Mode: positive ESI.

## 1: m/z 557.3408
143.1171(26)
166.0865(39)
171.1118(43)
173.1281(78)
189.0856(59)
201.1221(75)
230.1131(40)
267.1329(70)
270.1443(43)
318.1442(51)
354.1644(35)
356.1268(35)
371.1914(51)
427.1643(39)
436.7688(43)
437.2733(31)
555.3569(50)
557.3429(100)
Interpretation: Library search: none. Formula: undetermined. Fragments with one fitting formula: 173.1281 C8H17N2O2+, 166.0865 C9H12NO2+. Retention 209 s.

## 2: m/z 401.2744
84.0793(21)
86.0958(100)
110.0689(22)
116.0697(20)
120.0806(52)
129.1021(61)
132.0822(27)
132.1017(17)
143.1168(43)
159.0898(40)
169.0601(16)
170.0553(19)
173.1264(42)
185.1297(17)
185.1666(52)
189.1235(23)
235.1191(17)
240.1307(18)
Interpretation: Tentative composition C19H37N4O5+. Retention 219 s.
Assigned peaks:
86.0958 C5H12N+
116.0697 C5H10NO2+
120.0806 C8H10N+
129.1021 C6H13N2O+
132.1017 C6H14NO2+
143.1168 C7H15N2O+
169.0601 C7H9N2O3+
170.0553 C6H8N3O3+
189.1235 C8H17N2O3+

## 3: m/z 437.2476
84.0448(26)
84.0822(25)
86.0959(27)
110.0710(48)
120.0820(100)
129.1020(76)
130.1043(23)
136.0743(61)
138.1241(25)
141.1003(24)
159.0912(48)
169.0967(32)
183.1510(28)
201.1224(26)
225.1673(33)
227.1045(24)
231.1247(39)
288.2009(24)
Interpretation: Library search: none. Formula: undetermined. Fragments with one fitting formula: 159.0912 C10H11N2+, 129.1020 C6H13N2O+, 86.0959 C5H12N+, 84.0448 C4H6NO+. Retention 197 s.

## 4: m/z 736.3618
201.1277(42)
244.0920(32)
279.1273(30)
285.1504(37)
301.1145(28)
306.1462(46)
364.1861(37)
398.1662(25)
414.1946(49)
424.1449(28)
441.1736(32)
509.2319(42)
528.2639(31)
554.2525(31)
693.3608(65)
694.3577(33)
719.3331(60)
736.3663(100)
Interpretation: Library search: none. Candidate ion formulas, none certain: C36H54N3O13+ (95% of fragment height). Losses from the precursor: NH3 to 719.3331. Retention 198 s.

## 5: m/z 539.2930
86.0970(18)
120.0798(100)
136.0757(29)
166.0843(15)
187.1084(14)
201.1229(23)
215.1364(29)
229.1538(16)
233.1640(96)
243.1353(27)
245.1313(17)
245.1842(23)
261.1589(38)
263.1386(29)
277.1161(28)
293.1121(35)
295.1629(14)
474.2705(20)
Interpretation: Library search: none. Formula: undetermined. Fragments with one fitting formula: 136.0757 C8H10NO+, 120.0798 C8H10N+, 86.0970 C5H12N+. Retention 228 s.

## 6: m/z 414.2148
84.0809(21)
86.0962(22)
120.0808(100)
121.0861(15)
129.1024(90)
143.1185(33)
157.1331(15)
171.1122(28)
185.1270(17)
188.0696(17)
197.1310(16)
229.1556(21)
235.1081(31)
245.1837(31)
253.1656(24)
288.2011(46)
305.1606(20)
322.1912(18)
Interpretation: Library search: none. Formula: undetermined. Fragments with one fitting formula: 129.1024 C6H13N2O+, 120.0808 C8H10N+, 86.0962 C5H12N+, 84.0809 C5H10N+. Retention 221 s.

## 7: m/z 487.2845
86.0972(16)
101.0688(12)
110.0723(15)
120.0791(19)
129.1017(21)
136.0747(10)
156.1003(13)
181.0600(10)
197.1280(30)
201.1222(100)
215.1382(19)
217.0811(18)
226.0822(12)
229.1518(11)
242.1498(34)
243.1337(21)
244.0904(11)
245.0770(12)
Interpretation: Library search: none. Formula: undetermined. Retention 205 s.

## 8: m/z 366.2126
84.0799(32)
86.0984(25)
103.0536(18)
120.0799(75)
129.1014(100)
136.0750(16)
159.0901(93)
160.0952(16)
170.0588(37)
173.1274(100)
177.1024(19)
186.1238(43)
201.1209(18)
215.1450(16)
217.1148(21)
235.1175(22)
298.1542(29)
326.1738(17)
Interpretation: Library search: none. Formula: undetermined. Fragments with one fitting formula: 120.0799 C8H10N+, 103.0536 C8H7+, 84.0799 C5H10N+. Retention 202 s.

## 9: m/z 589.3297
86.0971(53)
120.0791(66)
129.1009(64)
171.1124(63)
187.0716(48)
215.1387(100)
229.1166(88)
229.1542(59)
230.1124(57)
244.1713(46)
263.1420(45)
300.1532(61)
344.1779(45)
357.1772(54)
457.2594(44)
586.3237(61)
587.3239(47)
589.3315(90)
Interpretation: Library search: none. Formula: undetermined. Fragments with one fitting formula: 86.0971 C5H12N+. Retention 221 s.

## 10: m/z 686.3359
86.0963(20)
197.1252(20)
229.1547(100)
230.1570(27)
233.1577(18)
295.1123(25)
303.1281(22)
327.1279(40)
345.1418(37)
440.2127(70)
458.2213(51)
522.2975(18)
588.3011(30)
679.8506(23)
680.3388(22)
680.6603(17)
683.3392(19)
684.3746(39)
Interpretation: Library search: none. Formula: undetermined. Fragments with one fitting formula: 86.0963 C5H12N+. Retention 222 s.

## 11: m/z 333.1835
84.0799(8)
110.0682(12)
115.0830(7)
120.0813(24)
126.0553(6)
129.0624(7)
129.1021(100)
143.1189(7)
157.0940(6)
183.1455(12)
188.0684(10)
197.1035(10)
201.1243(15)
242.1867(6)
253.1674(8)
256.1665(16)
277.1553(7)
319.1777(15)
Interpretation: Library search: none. Formula: undetermined. Fragments with one fitting formula: 129.1021 C6H13N2O+, 126.0553 C6H8NO2+, 120.0813 C8H10N+, 84.0799 C5H10N+. Retention 228 s.

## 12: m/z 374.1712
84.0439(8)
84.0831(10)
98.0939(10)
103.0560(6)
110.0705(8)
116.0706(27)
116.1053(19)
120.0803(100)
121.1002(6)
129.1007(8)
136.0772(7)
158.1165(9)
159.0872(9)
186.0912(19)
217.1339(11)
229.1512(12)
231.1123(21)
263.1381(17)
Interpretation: Tentative composition C19H24N3O5+. Retention 223 s.
Chance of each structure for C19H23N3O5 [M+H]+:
O=C1CCC(C(=O)NC(Cc2ccccc2)C(=O)N2CCCC2C(=O)O)N1: 0.38
not listed: 0.62
Assigned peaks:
84.0439 C4H6NO+
110.0705 C5H8N3+
116.0706 C5H10NO2+
120.0803 C8H10N+
121.1002 C9H13+
158.1165 C8H16NO2+
186.0912 C12H12NO+
217.1339 C13H17N2O+
231.1123 C13H15N2O2+
263.1381 C14H19N2O3+

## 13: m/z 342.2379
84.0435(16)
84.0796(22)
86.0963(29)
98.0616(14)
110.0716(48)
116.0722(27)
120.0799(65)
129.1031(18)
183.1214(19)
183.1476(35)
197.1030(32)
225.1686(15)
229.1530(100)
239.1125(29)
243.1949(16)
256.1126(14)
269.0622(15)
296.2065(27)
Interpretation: C17H32N3O4+; most likely C17H31N3O4 as [M+H]+. No structure assigned. Retention 208 s.

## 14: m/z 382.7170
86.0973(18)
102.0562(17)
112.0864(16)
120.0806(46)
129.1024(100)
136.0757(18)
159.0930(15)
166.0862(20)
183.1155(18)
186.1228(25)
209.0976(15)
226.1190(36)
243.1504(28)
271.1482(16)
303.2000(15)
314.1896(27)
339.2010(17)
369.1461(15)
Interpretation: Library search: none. Formula: undetermined. Fragments with one fitting formula: 136.0757 C8H10NO+, 129.1024 C6H13N2O+, 120.0806 C8H10N+, 112.0864 C5H10N3+. Retention 223 s.

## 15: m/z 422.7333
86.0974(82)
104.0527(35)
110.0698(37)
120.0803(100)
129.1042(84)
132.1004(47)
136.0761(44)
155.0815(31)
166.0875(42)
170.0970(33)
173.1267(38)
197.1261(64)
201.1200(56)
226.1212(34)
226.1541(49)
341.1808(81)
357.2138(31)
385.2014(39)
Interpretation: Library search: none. Formula: undetermined. Fragments with one fitting formula: 170.0970 C12H12N+, 136.0761 C8H10NO+, 120.0803 C8H10N+. Retention 213 s.

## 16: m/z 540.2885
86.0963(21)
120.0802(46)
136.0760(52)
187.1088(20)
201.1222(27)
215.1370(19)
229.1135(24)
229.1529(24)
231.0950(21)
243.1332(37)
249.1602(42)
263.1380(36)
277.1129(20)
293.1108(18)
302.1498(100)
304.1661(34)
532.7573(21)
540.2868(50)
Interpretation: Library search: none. Formula: undetermined. Fragments with one fitting formula: 136.0760 C8H10NO+, 120.0802 C8H10N+, 86.0963 C5H12N+. Retention 208 s.

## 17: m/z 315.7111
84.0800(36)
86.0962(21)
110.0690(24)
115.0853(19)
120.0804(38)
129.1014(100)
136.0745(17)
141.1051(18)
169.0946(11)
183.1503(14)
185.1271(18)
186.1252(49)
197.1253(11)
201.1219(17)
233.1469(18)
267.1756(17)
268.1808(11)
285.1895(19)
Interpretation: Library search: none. Formula: undetermined. Fragments with one fitting formula: 86.0962 C5H12N+, 84.0800 C5H10N+. Retention 198 s.

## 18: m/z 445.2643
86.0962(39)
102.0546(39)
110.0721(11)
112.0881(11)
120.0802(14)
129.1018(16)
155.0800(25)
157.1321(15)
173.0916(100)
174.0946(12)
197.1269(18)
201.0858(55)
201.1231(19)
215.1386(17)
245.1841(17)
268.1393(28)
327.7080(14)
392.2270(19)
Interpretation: C20H37N4O7+; most likely C20H36N4O7 as [M+H]+. No structure assigned. Retention 206 s.
Assigned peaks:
86.0962 C5H12N+
102.0546 C4H8NO2+
120.0802 C8H10N+
129.1018 C6H13N2O+
173.0916 C7H13N2O3+
197.1269 C10H17N2O2+
201.0858 C8H13N2O4+
201.1231 C9H17N2O3+
215.1386 C10H19N2O3+
245.1841 C12H25N2O3+
268.1393 C10H22NO7+

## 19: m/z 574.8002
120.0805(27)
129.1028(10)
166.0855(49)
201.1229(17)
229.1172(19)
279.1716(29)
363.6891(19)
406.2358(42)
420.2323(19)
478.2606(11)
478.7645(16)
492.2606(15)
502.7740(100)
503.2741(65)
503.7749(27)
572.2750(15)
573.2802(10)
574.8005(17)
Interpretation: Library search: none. Formula: undetermined. Fragments with one fitting formula: 120.0805 C8H10N+. Retention 228 s.

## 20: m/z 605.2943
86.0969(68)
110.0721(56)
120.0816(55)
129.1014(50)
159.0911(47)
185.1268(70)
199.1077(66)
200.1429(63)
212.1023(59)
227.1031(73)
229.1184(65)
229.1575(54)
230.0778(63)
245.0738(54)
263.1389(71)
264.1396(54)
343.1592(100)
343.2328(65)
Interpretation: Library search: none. Formula: undetermined. Fragments with one fitting formula: 159.0911 C10H11N2+, 86.0969 C5H12N+. Retention 211 s.

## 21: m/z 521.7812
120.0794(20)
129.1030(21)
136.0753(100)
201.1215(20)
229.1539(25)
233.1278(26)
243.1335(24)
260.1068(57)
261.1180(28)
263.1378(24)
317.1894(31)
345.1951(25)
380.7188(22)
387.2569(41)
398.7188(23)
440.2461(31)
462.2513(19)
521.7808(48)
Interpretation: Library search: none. Formula: undetermined. Retention 206 s.

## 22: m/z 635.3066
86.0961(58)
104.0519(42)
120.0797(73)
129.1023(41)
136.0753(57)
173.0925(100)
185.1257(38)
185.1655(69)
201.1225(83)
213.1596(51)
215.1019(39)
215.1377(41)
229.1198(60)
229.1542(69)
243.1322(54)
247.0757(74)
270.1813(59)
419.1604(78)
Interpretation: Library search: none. Formula: undetermined. Fragments with one fitting formula: 129.1023 C6H13N2O+, 120.0797 C8H10N+, 86.0961 C5H12N+. Retention 205 s.

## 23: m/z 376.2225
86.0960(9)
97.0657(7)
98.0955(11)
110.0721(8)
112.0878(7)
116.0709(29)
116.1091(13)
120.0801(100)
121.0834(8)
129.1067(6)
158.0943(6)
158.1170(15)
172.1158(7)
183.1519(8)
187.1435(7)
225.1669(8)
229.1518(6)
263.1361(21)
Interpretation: C20H30N3O4+; most likely C20H29N3O4 as [M+H]+. No structure assigned. Retention 224 s.
Chance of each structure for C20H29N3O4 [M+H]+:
Leu-Phe-Pro, CC(C)CC(N)C(=O)NC(Cc1ccccc1)C(=O)N1CCCC1C(=O)O: 0.19
Ile-Phe-Pro, CCC(C)C(N)C(=O)NC(Cc1ccccc1)C(=O)N1CCCC1C(=O)O: 0.15
Phe-Ile-Pro, CCC(C)C(NC(=O)C(N)Cc1ccccc1)C(=O)N1CCCC1C(=O)O: 0.12
Phe-Pro-Ile, CCC(C)C(NC(=O)C1CCCN1C(=O)C(N)Cc1ccccc1)C(=O)O: 0.07
Phe-Leu-Pro, CC(C)CC(NC(=O)C(N)Cc1ccccc1)C(=O)N1CCCC1C(=O)O: 0.05
not listed: 0.42
Assigned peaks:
86.0960 C5H12N+
98.0955 C6H12N+
116.0709 C5H10NO2+
120.0801 C8H10N+
158.1170 C8H16NO2+
187.1435 C9H19N2O2+

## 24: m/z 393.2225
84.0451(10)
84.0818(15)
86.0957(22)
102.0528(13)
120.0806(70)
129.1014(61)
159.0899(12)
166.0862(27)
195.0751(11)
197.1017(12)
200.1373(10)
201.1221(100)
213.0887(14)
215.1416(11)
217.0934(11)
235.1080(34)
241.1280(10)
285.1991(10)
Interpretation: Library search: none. Formula: undetermined. Fragments with one fitting formula: 120.0806 C8H10N+, 86.0957 C5H12N+. Retention 220 s.

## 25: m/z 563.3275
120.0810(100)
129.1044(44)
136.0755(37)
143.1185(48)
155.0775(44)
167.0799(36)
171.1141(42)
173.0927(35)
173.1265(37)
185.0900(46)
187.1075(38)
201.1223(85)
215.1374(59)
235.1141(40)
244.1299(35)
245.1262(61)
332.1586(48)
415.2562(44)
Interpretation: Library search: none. Formula: undetermined. Fragments with one fitting formula: 136.0755 C8H10NO+, 120.0810 C8H10N+. Retention 228 s.

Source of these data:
Species: Homo sapiens
Instrument: maXis
Preparation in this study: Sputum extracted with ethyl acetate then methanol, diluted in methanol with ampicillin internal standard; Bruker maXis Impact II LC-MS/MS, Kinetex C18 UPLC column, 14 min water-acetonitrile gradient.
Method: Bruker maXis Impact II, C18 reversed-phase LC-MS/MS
Material: sputum
Clinical group: cystic fibrosis
Extract: ethyl acetate and methanol
Title: Longitudinal CF Sputum Samples
